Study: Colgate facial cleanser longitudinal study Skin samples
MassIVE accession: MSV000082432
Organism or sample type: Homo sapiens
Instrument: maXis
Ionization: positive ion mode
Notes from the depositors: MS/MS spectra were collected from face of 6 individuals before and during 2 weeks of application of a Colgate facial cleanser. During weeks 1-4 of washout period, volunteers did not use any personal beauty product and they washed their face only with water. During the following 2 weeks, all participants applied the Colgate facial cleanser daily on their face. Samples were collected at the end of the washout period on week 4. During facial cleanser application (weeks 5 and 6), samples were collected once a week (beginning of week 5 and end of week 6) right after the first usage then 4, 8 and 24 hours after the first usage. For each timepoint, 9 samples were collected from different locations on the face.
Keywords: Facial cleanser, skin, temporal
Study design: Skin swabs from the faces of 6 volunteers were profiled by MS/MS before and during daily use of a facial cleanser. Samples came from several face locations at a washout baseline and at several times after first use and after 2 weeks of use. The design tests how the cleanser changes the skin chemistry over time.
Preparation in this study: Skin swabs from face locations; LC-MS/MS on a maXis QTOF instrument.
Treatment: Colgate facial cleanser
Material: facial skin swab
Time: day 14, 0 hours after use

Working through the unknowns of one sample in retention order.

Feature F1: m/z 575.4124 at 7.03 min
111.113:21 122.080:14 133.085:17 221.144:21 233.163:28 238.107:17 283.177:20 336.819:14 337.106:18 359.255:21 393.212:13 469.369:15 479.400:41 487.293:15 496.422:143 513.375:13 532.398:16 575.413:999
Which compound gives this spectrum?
The ion is C29H60NaO9+. Another ion of the same compound would help confirm this.

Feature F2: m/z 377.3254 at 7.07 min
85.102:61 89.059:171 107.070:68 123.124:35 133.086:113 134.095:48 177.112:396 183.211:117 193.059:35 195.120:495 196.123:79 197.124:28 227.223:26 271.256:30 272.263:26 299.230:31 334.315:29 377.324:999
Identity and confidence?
The ion is C21H45O5+. Class: Organooxygen compounds.
Fragment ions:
  377.324 = C21H45O5+ precursor
  183.211 = C13H27+ (loss of C8H18O5)
  107.070 = C4H11O3+
  85.102 = C6H13+

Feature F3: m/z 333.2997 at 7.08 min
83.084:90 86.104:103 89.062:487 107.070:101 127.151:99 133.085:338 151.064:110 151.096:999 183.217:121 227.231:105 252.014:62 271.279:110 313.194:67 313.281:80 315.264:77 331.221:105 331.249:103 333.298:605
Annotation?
Tentatively 2-[2-(2-tridecoxyethoxy)ethoxy]ethanol, CCCCCCCCCCCCCOCCOCCOCCO or a related isomer (C19H40O4, [M+H]+).
Structure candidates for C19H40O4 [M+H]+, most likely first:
  2-[2-(2-tridecoxyethoxy)ethoxy]ethanol, CCCCCCCCCCCCCOCCOCCOCCO 0.60
  2-[2-(2-tridecan-6-yloxyethoxy)ethoxy]ethanol, CCCCCCCC(CCCCC)OCCOCCOCCO 0.04
  2-[2-(2-tridecan-5-yloxyethoxy)ethoxy]ethanol, CCCCCCCCC(CCCC)OCCOCCOCCO 0.04
  2-[2-[2-(2-pentyloctoxy)ethoxy]ethoxy]ethanol, CCCCCCC(CCCCC)COCCOCCOCCO 0.03
  something else 0.29
Fragment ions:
  333.298 = C19H41O4+ precursor
  151.096 = C6H15O4+ (loss of C13H26)
  107.070 = C4H11O3+

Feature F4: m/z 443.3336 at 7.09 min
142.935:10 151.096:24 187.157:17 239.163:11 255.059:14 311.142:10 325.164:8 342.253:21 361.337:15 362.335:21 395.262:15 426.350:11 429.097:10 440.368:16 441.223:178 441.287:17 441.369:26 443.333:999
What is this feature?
The ion is C23H48NaO6+. Another ion of the same compound would help confirm this.

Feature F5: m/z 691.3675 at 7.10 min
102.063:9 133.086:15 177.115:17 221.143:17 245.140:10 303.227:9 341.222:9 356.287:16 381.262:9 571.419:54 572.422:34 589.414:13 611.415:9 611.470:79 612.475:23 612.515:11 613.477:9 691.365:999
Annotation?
Tentative composition C35H56NaO12+. This scan alone may not settle the call.

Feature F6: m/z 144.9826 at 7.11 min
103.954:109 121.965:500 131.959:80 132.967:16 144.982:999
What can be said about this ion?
Tentative composition C5H2N2NaS+. This scan alone may not settle the call.

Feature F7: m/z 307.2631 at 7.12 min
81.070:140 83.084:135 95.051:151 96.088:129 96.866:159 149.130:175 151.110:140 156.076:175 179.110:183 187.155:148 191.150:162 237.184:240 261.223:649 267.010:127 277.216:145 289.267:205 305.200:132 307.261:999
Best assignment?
Likely formula C20H34O2 ([M+H]+, ion C20H35O2+).

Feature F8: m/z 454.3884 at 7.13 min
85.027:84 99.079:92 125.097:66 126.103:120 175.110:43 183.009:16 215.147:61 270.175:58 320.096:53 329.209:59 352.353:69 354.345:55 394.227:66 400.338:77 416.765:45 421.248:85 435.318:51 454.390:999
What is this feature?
Tentative composition C27H52NO4+. This scan alone may not settle the call.

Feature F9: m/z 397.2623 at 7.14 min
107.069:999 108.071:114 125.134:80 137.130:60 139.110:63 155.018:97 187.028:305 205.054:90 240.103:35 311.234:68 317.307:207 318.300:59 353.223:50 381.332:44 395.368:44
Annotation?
Tentative composition C19H41O6S+. This scan alone may not settle the call.
Structure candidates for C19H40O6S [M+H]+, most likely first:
  CCCCCCCCCCCC(CCS(=O)(=O)O)COCCOCCO 0.13
  CCCCCCC(CCCC)COCCOCCOCCCS(=O)(=O)O 0.06
  something else 0.81
Fragment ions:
  205.054 = C8H13O4S+ (loss of C11H28O2)
  187.028 = C4H11O6S+
  107.069 = C4H11O3+

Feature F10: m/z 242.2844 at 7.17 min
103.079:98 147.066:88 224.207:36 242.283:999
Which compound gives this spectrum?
Tentative composition C16H36N+.

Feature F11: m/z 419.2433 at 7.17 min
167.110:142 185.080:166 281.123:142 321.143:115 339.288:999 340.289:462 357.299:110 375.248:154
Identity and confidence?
Tentative composition C19H40NaO6S+.
Structure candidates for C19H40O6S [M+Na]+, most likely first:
  1,3-bis(6-methylheptoxy)propan-2-yl hydrogen sulfate, CC(C)CCCCCOCC(COCCCCCC(C)C)OS(=O)(=O)O 0.06
  1,3-bis(2-ethylhexoxy)propan-2-yl hydrogen sulfate, CCCCC(CC)COCC(COCC(CC)CCCC)OS(=O)(=O)O 0.05
  2,3-bis(2-ethylhexoxy)propyl hydrogen sulfate, CCCCC(CC)COCC(COS(=O)(=O)O)OCC(CC)CCCC 0.05
  CCCCCCCCOCC(COS(=O)(=O)O)OCCCCCCCC (in silico) 0.03
  something else 0.81
Fragment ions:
  339.288 = C19H40NaO3+ (loss of SO3)
  185.080 = C9H13O4+

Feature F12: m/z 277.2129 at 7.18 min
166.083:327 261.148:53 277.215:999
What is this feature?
The ion is C16H30NaO2+. Another ion of the same compound would help confirm this.

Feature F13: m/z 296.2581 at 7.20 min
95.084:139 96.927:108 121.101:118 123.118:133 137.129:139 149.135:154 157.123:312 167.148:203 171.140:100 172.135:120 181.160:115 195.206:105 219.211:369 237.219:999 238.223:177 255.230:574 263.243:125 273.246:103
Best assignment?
Tentative composition C18H34NO2+. This scan alone may not settle the call. Much of the strong signal is not assigned to this ion.

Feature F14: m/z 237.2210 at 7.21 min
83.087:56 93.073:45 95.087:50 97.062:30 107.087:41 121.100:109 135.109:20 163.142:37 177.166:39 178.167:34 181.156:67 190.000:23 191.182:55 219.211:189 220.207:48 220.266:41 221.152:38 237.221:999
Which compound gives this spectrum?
The ion is C16H29O+.

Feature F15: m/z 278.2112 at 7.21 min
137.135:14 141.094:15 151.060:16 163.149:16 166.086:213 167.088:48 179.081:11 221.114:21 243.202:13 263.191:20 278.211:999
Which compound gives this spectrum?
[M+H]+ of C17H27NO2, probably 2-Ethylhexyl 4-(dimethylamino)benzoate, CCCCC(CC)COC(=O)c1ccc(N(C)C)cc1. Class: Benzene and substituted derivatives. This scan alone may not settle the call.
Structure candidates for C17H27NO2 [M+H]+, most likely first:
  2-Ethylhexyl 4-(dimethylamino)benzoate, CCCCC(CC)COC(=O)c1ccc(N(C)C)cc1 0.90
  something else 0.10
Fragment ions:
  278.211 = C17H28NO2+ precursor
  166.086 = C9H12NO2+ (loss of C8H16)
  163.149 = C12H19+ (loss of C5H9NO2)

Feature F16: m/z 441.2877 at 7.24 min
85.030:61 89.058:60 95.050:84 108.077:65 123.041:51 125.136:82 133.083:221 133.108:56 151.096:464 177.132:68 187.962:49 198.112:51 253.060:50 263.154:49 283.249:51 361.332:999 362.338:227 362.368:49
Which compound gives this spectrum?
Tentatively 2-[2-(2-pentadecoxyethoxy)ethoxy]ethyl hydrogen sulfate, CCCCCCCCCCCCCCCOCCOCCOCCOS(=O)(=O)O or a related isomer (C21H44O7S, [M+H]+). This scan alone may not settle the call.
Structure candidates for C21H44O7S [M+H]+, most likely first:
  2-[2-(2-pentadecoxyethoxy)ethoxy]ethyl hydrogen sulfate, CCCCCCCCCCCCCCCOCCOCCOCCOS(=O)(=O)O 0.66
  something else 0.34
Fragment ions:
  361.332 = C21H45O4+ (loss of SO3)
  177.132 = C9H21OS+
  151.096 = C6H15O4+
  95.050 = C6H7O+

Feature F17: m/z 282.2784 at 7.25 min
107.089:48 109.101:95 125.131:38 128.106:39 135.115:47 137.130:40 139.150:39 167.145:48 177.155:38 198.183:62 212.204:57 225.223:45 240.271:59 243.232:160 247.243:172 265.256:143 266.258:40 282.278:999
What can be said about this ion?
The ion is C18H36NO+.

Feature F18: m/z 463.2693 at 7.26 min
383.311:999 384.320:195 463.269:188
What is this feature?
Tentatively 2-[2-(2-pentadecoxyethoxy)ethoxy]ethyl hydrogen sulfate, CCCCCCCCCCCCCCCOCCOCCOCCOS(=O)(=O)O or a related isomer (C21H44O7S, [M+Na]+).
Structure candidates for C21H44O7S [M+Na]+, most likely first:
  2-[2-(2-pentadecoxyethoxy)ethoxy]ethyl hydrogen sulfate, CCCCCCCCCCCCCCCOCCOCCOCCOS(=O)(=O)O 0.69
  something else 0.31
Fragment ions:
  463.269 = C21H44NaO7S+ precursor
  383.311 = C21H44NaO4+ (loss of SO3)

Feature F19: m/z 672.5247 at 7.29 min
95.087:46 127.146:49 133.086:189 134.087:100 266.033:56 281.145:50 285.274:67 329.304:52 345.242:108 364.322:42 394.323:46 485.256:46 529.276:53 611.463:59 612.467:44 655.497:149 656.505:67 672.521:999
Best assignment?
Tentative composition C34H74NO11+. This scan alone may not settle the call.

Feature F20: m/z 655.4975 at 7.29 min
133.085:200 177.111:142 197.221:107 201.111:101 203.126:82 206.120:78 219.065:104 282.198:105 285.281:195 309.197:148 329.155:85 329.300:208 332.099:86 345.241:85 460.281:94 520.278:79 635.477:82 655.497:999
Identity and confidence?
Tentative composition C34H71O11+.

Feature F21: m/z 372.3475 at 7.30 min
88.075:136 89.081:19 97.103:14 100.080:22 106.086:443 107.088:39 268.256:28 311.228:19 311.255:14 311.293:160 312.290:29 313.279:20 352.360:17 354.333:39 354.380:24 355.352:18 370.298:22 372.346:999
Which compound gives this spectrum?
Likely formula C22H45NO3 ([M+H]+, ion C22H46NO3+). This scan alone may not settle the call.
Structure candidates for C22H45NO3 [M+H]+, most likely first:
  N,N-bis(2-hydroxyethyl)octadecanamide, CCCCCCCCCCCCCCCCCC(=O)N(CCO)CCO 0.39
  something else 0.61
Fragment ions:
  372.346 = C22H46NO3+ precursor
  312.290 = C19H38NO2+ (loss of C3H8O)
  311.293 = C20H39O2+ (loss of C2H7NO)
  106.086 = C4H12NO2+
  88.075 = C4H10NO+

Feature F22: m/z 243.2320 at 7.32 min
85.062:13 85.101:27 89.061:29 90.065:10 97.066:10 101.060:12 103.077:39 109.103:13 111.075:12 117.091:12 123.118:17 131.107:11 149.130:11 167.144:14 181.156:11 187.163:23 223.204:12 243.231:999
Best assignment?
The ion is C15H31O2+.

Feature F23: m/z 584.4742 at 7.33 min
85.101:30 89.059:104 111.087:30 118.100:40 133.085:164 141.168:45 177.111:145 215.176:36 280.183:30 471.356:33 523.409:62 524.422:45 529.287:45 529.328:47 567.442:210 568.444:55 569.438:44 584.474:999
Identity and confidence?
Tentative composition C30H66NO9+.
Fragment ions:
  584.474 = C30H66NO9+ precursor
  567.442 = C30H63O9+ (loss of NH3)
  177.111 = C8H17O4+
  133.085 = C6H13O3+
  89.059 = C4H9O2+
  85.101 = C6H13+

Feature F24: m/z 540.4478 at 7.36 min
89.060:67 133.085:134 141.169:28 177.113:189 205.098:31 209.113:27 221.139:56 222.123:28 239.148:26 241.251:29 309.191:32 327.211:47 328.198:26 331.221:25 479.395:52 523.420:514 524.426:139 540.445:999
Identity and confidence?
Tentative composition C28H62NO8+. Another ion of the same compound would help confirm this.
Fragment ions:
  540.445 = C28H62NO8+ precursor
  523.420 = C28H59O8+ (loss of NH3)
  479.395 = C26H55O7+ (loss of C2H7NO)
  328.198 = C13H30NO8+
  241.251 = C16H33O+
  239.148 = C10H23O6+

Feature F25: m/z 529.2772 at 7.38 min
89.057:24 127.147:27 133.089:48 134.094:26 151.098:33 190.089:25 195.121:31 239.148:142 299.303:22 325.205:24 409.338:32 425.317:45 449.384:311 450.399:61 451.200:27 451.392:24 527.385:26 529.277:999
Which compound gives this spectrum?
Low-mass fragments fit 127.147 C9H19+.
